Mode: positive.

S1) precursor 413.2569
85.1021 / 6
89.0591 / 15 = C4H9O2+
99.0767 / 5
107.0705 / 7 = C4H11O3+
107.0919 / 4
113.1336 / 5
127.1406 / 4
133.0887 / 15
135.9144 / 4
151.0956 / 49 = C6H15O4+
152.1014 / 9
178.0214 / 4
231.0503 / 5
271.2541 / 4
284.1971 / 4
297.2803 / 19
333.2982 / 100 = C19H41O4+ loss of SO3
334.3052 / 35
352.2943 / 4
413.2597 / 5 = C19H41O7S+ precursor
Interpretation: Tentatively 2-[2-(2-tridecoxyethoxy)ethoxy]ethyl hydrogen sulfate, CCCCCCCCCCCCCOCCOCCOCCOS(=O)(=O)O or a related isomer (C19H40O7S, [M+H]+). This scan alone may not settle the call. It comes off at 6.5 min.
Chance of each structure for C19H40O7S [M+H]+: 2-[2-(2-tridecoxyethoxy)ethoxy]ethyl hydrogen sulfate, CCCCCCCCCCCCCOCCOCCOCCOS(=O)(=O)O: 57% | something else: 43%

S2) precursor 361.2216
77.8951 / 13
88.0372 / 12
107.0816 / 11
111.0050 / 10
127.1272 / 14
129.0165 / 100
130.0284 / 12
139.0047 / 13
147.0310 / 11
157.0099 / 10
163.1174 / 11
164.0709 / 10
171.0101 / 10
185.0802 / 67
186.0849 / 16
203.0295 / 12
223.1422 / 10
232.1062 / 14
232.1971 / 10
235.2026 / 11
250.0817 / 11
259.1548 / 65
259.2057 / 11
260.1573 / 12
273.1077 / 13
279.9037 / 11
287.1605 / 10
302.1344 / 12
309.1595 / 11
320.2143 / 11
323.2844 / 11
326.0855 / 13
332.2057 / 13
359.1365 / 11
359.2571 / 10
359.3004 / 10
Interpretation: Composition C18H33O7+; not identified further. Some main peaks are unassigned, so the spectrum may be mixed. It comes off at 6.5 min.

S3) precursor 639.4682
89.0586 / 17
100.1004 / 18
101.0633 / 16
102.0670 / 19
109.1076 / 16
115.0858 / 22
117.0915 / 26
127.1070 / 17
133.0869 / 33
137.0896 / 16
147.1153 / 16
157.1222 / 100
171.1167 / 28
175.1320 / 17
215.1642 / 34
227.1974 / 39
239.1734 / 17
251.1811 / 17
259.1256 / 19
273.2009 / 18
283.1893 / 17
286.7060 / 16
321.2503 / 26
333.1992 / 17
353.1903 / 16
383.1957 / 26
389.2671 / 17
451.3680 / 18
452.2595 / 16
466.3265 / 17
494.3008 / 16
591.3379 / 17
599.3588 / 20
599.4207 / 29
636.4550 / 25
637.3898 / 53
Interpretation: Small ions: 171.1167 C13H15+, 117.0915 C6H13O2+, 115.0858 C5H11N2O+, 89.0586 C4H9O2+. Possible markers: 89.0586 (polyethylene glycol unit). No confident formula. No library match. It comes off at 6.5 min.

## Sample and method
Organism: Homo sapiens
MS platform: maXis
Study design: Forensic study of skin chemistry from swabs of volunteers' hands (fingers and palm) and of their personal objects such as phones, keys and wallets. Samples come from many healthy volunteers, analysed by LC-MS/MS.
Extract: ethanol-water (1:1)
Clinical group: healthy
Method: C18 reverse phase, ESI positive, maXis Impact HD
Material: skin swab, pinky finger
Study: Forensic study, swabs of hands and objects, 80 volunteers.
Accession: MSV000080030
